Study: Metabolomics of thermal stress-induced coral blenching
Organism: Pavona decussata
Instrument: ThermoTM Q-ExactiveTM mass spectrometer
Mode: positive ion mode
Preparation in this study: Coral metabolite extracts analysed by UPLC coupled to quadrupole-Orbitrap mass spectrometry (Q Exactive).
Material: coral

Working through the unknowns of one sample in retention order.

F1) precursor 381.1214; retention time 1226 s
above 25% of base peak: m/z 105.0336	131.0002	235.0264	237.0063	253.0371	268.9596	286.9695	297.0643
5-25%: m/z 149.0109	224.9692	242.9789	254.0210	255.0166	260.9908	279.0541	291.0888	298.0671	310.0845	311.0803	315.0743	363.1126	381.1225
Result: Mass differences fit H2O to 363.1126.

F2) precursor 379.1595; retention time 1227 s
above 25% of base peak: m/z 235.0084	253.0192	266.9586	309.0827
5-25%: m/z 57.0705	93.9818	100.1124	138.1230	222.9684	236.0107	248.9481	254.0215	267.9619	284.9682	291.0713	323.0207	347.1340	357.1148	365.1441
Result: Mass differences fit CH4O to 347.1340. By mass alone: 100.1124 C6H14N+, 57.0705 C4H9+.

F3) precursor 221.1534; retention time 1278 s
above 25% of base peak: m/z 57.0705 [C4H9+]	111.0807 [C7H11O+]	165.0907 [C10H13O2+ (loss of C4H8)]	193.1583 [C13H21O+ (loss of CO)]	221.1533 [C14H21O2+ precursor]
5-25%: m/z 69.0702 [C5H9+]	83.0856 [C6H11+]	95.0859 [C7H11+]	107.0855 [C8H11+]	109.1010 [C8H13+]	119.0851 [C9H11+]	121.0647 [C8H9O+]	121.1015 [C9H13+]	123.0805 [C8H11O+ (loss of C6H10O)]	133.1009 [C10H13+ (loss of C4H8O2)]	135.1169 [C10H15+ (loss of C4H6O2)]	137.0961 [C9H13O+ (loss of C5H8O)]	151.0749 [C9H11O2+ (loss of C5H10)]	153.0903 [C9H13O2+ (loss of C5H8)]	161.0960 [C11H13O+ (loss of C3H8O)]	175.1478 [C13H19+ (loss of CH2O2)]	203.1790
Result: C14H21O2+; most likely C14H20O2 as [M+H]+. No structure assigned. Estimated probability 0.78.
Ranked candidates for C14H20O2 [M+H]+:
2,6-Di-tert-butyl-1,4-benzoquinone, CC(C)(C)C1=CC(=O)C=C(C(C)(C)C)C1=O 14%
3,5-Di-tert-butyl-o-benzoquinone, CC(C)(C)C1=CC(=O)C(=O)C(C(C)(C)C)=C1 7%
CC(C)(C)C1=CC(=O)C(C(C)(C)C)=CC1=O 5%
none of these 74%

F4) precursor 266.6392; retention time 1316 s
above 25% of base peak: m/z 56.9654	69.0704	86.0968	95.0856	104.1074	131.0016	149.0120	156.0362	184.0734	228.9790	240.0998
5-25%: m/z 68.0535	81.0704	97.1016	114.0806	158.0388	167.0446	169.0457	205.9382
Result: No confident match or formula.

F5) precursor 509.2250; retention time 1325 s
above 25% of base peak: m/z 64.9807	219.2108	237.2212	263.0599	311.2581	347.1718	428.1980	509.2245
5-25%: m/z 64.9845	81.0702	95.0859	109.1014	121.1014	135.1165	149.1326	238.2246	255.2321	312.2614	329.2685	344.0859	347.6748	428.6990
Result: Mass differences fit C6H10O5 to 347.1718. By mass alone: 149.1326 C11H17+, 135.1165 C10H15+, 121.1014 C9H13+, 109.1014 C8H13+, 95.0859 C7H11+, 81.0702 C6H9+.

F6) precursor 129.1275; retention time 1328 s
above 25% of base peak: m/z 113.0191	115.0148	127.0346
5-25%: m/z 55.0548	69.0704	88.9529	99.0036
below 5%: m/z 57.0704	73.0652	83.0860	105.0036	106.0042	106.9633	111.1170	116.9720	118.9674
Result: C8H17O+; most likely C8H16O as [M+H]+. No structure assigned. Much of the strong signal is not assigned to this ion.

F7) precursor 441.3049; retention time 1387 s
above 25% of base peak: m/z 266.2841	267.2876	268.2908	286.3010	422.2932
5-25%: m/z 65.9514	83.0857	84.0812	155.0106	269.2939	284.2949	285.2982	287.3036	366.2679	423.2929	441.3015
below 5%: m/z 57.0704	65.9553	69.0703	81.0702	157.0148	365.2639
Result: By mass alone: 84.0812 C5H10N+, 83.0857 C6H11+.

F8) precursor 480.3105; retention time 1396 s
above 25% of base peak: m/z 104.1072 [C5H14NO+]
5-25%: m/z 65.0428	86.0968 [C5H12N+]	184.0733 [C5H15NO4P+]	266.2838 [C18H36N+]	284.2948 [C18H38NO+]	337.6582	435.2182	453.2280	458.7887	459.2920
below 5%: m/z 57.0704	60.0813	62.0606 [C2H8NO+]	89.0600	105.1106	172.9522	228.9777	267.2878	338.1587	449.7834	464.3539
Result: Ion formula probably C23H47NO7P+. A better scan would help confirm this. Estimated probability 0.64.

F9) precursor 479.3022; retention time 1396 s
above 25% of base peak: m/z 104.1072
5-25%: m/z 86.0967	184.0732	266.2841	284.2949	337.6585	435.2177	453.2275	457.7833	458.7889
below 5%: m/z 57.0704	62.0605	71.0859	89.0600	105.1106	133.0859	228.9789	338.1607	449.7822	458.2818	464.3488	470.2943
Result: By mass alone: 104.1072 C5H14NO+, 86.0967 C5H12N+. Possible markers: 104.1072 (choline).

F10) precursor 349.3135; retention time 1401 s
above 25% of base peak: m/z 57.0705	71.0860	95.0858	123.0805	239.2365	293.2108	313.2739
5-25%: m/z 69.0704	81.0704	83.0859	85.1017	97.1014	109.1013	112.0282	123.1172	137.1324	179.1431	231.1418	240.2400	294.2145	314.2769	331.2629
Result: By mass alone: 137.1324 C10H17+, 123.1172 C9H15+, 123.0805 C8H11O+, 109.1013 C8H13+, 97.1014 C7H13+, 95.0858 C7H11+, 85.1017 C6H13+, 83.0859 C6H11+, 81.0704 C6H9+, 71.0860 C5H11+, 69.0704 C5H9+, 57.0705 C4H9+.

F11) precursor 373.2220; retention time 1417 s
above 25% of base peak: m/z 327.2167 [C18H31O5+ (loss of CH2O2)]	345.2268 [C18H33O6+ (loss of CO)]
5-25%: m/z 91.0578	95.0859 [C7H11+]	135.1170 [C10H15+]	247.2422	265.2523	328.2195	339.2900	346.2294	363.2386
below 5%: m/z 57.0706	69.0702 [C5H9+]	81.0702	109.1010	213.1854	227.9214	287.0059	327.2563	339.2532	345.2657	357.0667
Result: Ion formula probably C19H33O7+. Estimated probability 0.55.

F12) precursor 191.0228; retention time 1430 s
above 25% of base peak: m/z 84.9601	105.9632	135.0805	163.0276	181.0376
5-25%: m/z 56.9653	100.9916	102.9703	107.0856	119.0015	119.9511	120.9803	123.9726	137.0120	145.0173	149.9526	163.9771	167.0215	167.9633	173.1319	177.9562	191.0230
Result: Reads as calcium adduct ion (CaC5H11O5+). Estimated probability 0.67.

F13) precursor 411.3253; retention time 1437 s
above 25% of base peak: m/z 69.0704 [C5H9+]	173.0958 [C12H13O+]	191.1066 [C12H15O2+]	393.3142	411.3252 [C28H43O2+ precursor]
5-25%: m/z 57.0704 [C4H9+]	81.0702 [C6H9+]	83.0858 [C6H11+]	95.0859 [C7H11+]	97.1013 [C7H13+]	109.1012 [C8H13+]	123.1169 [C9H15+]	149.1323 [C11H17+]	175.1120 [C12H15O+]	199.1483 [C15H19+]	213.1276 [C15H17O+]	241.1588 [C17H21O+]	267.1745 [C19H23O+]	269.1895 [C19H25O+]	365.3198 [C27H41+ (loss of CH2O2)]	383.3286	394.3188
Result: Composition C28H43O2+; not identified further. Likely class: Steroids and steroid derivatives. Estimated probability 1.00.
Ranked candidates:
3beta,5alpha-dihydroxyergosta-7,22-dien-6-one, CC(C)C(C)C=CC(C)C1CCC2C3=CC(=O)C4(O)CC(O)CCC4(C)C3CCC21C as [M+H-H2O]+ 9%
CC(C)C(C)C=CC(C)C1CCC2C3=C(CCC21C)C1(C)CCCCC12OC2C3=O as [M+H]+ (in silico) 3%
none of these 88%

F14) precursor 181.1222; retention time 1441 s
above 25% of base peak: m/z 65.0118	67.0548 [C5H7+]	79.0546 [C6H7+]	84.9600	93.0702 [C7H9+ (loss of C4H8O2)]	105.9632	107.0858 [C8H11+ (loss of C3H6O2)]	121.1013 [C9H13+ (loss of C2H4O2)]	131.0856 [C10H11+ (loss of CH6O2)]	149.0961 [C10H13O+ (loss of CH4O)]
5-25%: m/z 60.9582	65.0157	91.0547 [C7H7+ (loss of C4H10O2)]	102.9706	105.0699 [C8H9+ (loss of C3H8O2)]	119.0857 [C9H11+ (loss of C2H6O2)]	123.0802 [C8H11O+ (loss of C3H6O)]	134.9966	139.0179	149.9524	167.9634	181.1221 [C11H17O2+ precursor]
Result: C11H17O2+; most likely C11H16O2 as [M+H]+. No structure assigned. Estimated probability 0.79.

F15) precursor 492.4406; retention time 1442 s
above 25% of base peak: m/z 107.0494 [C7H7O+]	149.0597 [C9H9O2+]	167.0703 [C9H11O3+]
5-25%: m/z 57.0705 [C4H9+]	163.1114 [C11H15O+]	419.3517 [C27H47O3+ (loss of C4H11N)]
below 5%: m/z 71.0859 [C5H11+]	85.1015 [C6H13+]	108.0528	121.0650	150.0629	178.1006	205.1220 [C13H17O2+]
Result: [M+NH4]+ of C31H54O3; a weak lead is octadecyl 3-(3-tert-butyl-4-hydroxyphenyl)propanoate, CCCCCCCCCCCCCCCCCCOC(=O)CCc1ccc(O)c(C(C)(C)C)c1 or something close to it. Likely class: Fatty Acyls. Estimated probability 0.52.
Ranked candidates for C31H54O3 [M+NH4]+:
octadecyl 3-(3-tert-butyl-4-hydroxyphenyl)propanoate, CCCCCCCCCCCCCCCCCCOC(=O)CCc1ccc(O)c(C(C)(C)C)c1 41%
tetradecyl 3-(3,5-ditert-butyl-4-hydroxyphenyl)propanoate, CCCCCCCCCCCCCCOC(=O)CCc1cc(C(C)(C)C)c(O)c(C(C)(C)C)c1 4%
none of these 55%

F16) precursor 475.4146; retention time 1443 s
above 25% of base peak: m/z 107.0494 [C7H7O+]	149.0598 [C9H9O2+]
5-25%: m/z 57.0705 [C4H9+]	71.0861 [C5H11+]	163.1118 [C11H15O+]	167.0701 [C9H11O3+]
below 5%: m/z 85.1015 [C6H13+]	108.0527	121.0649 [C8H9O+]	150.0630	205.1223
Result: [M+H]+ of C31H54O3; a weak lead is octadecyl 3-(3-tert-butyl-4-hydroxyphenyl)propanoate, CCCCCCCCCCCCCCCCCCOC(=O)CCc1ccc(O)c(C(C)(C)C)c1 or something close to it. Estimated probability 0.52.
Ranked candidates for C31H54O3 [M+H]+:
octadecyl 3-(3-tert-butyl-4-hydroxyphenyl)propanoate, CCCCCCCCCCCCCCCCCCOC(=O)CCc1ccc(O)c(C(C)(C)C)c1 42%
tetradecyl 3-(3,5-ditert-butyl-4-hydroxyphenyl)propanoate, CCCCCCCCCCCCCCOC(=O)CCc1cc(C(C)(C)C)c(O)c(C(C)(C)C)c1 4%
none of these 54%

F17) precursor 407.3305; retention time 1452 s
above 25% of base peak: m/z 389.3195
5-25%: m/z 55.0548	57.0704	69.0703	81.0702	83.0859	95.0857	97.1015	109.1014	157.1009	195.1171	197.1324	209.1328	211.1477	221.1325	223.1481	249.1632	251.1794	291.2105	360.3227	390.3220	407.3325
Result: Ion formula probably C29H43O+.

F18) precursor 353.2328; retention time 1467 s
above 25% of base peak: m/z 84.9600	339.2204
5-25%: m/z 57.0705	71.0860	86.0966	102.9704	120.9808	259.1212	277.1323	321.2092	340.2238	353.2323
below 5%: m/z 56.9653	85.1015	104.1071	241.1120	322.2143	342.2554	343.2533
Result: By mass alone: 86.0966 C5H12N+, 71.0860 C5H11+, 57.0705 C4H9+.

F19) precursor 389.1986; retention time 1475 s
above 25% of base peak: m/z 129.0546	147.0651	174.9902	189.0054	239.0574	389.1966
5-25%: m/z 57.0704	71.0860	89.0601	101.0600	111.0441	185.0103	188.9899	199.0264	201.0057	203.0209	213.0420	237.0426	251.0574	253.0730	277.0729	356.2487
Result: By mass alone: 129.0546 C6H9O3+, 111.0441 C6H7O2+, 101.0600 C5H9O2+, 89.0601 C4H9O2+, 71.0860 C5H11+, 57.0704 C4H9+.

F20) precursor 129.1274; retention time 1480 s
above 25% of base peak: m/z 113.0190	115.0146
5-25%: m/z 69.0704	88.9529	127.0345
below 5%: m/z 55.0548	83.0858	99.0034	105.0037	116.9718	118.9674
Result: C8H17O+; most likely C8H16O as [M+H]+. No structure assigned. Much of the strong signal is not assigned to this ion.

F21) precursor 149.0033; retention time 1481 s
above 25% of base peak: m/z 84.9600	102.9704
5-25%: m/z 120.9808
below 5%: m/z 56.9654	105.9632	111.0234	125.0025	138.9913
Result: Likely inorganic or metal-containing ion. Estimated probability 0.80.

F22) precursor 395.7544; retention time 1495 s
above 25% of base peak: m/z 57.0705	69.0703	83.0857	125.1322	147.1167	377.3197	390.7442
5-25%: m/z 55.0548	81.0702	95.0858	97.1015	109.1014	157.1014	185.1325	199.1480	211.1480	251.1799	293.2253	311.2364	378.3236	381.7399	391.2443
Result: By mass alone: 157.1014 C12H13+, 147.1167 C11H15+, 125.1322 C9H17+, 109.1014 C8H13+, 97.1015 C7H13+, 95.0858 C7H11+, 83.0857 C6H11+, 81.0702 C6H9+, 69.0703 C5H9+, 57.0705 C4H9+, 55.0548 C4H7+.
